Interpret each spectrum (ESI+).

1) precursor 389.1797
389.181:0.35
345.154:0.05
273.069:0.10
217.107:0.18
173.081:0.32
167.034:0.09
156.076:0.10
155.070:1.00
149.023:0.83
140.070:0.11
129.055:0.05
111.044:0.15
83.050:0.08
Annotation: Tentatively 1,4,7,14,17-pentaoxacyclotricosane-8,13,18,23-tetrone, O=C1CCCCC(=O)OCCOC(=O)CCCCC(=O)OCCOCCO1 (C18H28O9, [M+H]+). It comes off at 1.9 min.
Annotated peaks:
- 389.181 C18H29O9+ (precursor)
- 345.154 C16H25O8+
- 217.107 C10H17O5+
- 167.034 C8H7O4+
- 149.023 C8H5O3+
- 129.055 C6H9O3+
- 111.044 C6H7O2+
- 83.050 C5H7O+
Candidates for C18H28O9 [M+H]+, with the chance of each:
- 1,4,7,14,17-pentaoxacyclotricosane-8,13,18,23-tetrone, O=C1CCCCC(=O)OCCOC(=O)CCCCC(=O)OCCOCCO1: 65%
- not listed: 35%

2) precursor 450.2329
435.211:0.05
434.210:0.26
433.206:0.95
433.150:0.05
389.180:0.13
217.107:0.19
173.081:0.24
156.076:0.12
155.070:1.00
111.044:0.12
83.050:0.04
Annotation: Likely 1,4,7,14,17,20-hexaoxacyclohexacosane-8,13,21,26-tetrone, O=C1CCCCC(=O)OCCOCCOC(=O)CCCCC(=O)OCCOCCO1 (C20H32O10, [M+NH4]+). Likely class: Carboxylic acids and derivatives. It comes off at 1.9 min.
Annotated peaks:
- 433.206 C20H33O10+
- 389.180 C18H29O9+
- 217.107 C10H17O5+
- 111.044 C6H7O2+
Candidates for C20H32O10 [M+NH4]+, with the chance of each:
- 1,4,7,14,17,20-hexaoxacyclohexacosane-8,13,21,26-tetrone, O=C1CCCCC(=O)OCCOCCOC(=O)CCCCC(=O)OCCOCCO1: 74%
- not listed: 26%

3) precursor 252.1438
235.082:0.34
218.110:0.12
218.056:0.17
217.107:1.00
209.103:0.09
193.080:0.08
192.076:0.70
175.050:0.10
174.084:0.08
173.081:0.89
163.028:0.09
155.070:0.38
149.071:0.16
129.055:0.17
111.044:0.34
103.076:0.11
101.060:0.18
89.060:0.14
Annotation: Tentatively 6-[2-(2-hydroxyethoxy)ethoxy]-6-oxohexanoic acid, O=C(O)CCCCC(=O)OCCOCCO or a related isomer (C10H18O6, [M+NH4]+). It comes off at 1.9 min.
Annotated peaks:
- 217.107 C10H17O5+
- 209.103 C8H17O6+
- 129.055 C6H9O3+
- 111.044 C6H7O2+
- 103.076 C5H11O2+
- 101.060 C5H9O2+
- 89.060 C4H9O2+
Candidates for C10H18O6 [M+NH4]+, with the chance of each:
- 6-[2-(2-hydroxyethoxy)ethoxy]-6-oxohexanoic acid, O=C(O)CCCCC(=O)OCCOCCO: 41%
- bis(2-hydroxyethyl) hexanedioate, O=C(CCCCC(=O)OCCO)OCCO: 22%
- bis(2-hydroxyethyl) 3-methylpentanedioate, CC(CC(=O)OCCO)CC(=O)OCCO: 4%
- not listed: 33%

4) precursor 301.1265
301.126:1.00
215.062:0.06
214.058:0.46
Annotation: Likely formula C13H18N4O3 ([M+Na]+, ion C13H18N4NaO3+). Another ion of the same compound would help confirm this. It comes off at 1.9 min.
Annotated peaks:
- 301.126 C13H18N4NaO3+ (precursor)
- 214.058 C9H9N3NaO2+

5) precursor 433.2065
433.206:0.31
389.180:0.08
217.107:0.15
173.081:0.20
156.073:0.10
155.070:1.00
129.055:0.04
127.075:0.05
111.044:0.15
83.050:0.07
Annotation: Tentatively 1,4,7,14,17,20-hexaoxacyclohexacosane-8,13,21,26-tetrone, O=C1CCCCC(=O)OCCOCCOC(=O)CCCCC(=O)OCCOCCO1 (C20H32O10, [M+H]+). Likely class: Carboxylic acids and derivatives. It comes off at 1.8 min.
Annotated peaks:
- 433.206 C20H33O10+ (precursor)
- 389.180 C18H29O9+
- 217.107 C10H17O5+
- 129.055 C6H9O3+
- 127.075 C7H11O2+
- 111.044 C6H7O2+
- 83.050 C5H7O+
Candidates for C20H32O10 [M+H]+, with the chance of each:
- 1,4,7,14,17,20-hexaoxacyclohexacosane-8,13,21,26-tetrone, O=C1CCCCC(=O)OCCOCCOC(=O)CCCCC(=O)OCCOCCO1: 67%
- not listed: 33%

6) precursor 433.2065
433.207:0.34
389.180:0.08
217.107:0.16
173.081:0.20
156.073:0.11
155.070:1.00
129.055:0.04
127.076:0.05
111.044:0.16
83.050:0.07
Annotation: Tentatively 1,4,7,14,17,20-hexaoxacyclohexacosane-8,13,21,26-tetrone, O=C1CCCCC(=O)OCCOCCOC(=O)CCCCC(=O)OCCOCCO1 (C20H32O10, [M+H]+). Likely class: Carboxylic acids and derivatives. It comes off at 1.9 min.
Annotated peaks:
- 433.207 C20H33O10+ (precursor)
- 389.180 C18H29O9+
- 217.107 C10H17O5+
- 129.055 C6H9O3+
- 127.076 C7H11O2+
- 111.044 C6H7O2+
- 83.050 C5H7O+
Candidates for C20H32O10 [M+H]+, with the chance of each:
- 1,4,7,14,17,20-hexaoxacyclohexacosane-8,13,21,26-tetrone, O=C1CCCCC(=O)OCCOCCOC(=O)CCCCC(=O)OCCOCCO1: 67%
- not listed: 33%

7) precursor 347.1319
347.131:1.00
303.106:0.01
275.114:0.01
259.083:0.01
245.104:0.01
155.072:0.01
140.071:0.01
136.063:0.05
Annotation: Ion formula probably C13H24NaO9+. Another ion of the same compound would help confirm this. It comes off at 2.0 min.

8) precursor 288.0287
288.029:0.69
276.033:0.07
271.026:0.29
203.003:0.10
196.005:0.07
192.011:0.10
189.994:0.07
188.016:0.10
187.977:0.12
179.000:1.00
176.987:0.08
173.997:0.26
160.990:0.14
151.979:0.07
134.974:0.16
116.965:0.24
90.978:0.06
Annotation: Likely iron adduct ion: FeC10H16O6+. It comes off at 2.0 min.

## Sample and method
Species: Homo sapiens
Mass spectrometer: Q Exactive
Preparation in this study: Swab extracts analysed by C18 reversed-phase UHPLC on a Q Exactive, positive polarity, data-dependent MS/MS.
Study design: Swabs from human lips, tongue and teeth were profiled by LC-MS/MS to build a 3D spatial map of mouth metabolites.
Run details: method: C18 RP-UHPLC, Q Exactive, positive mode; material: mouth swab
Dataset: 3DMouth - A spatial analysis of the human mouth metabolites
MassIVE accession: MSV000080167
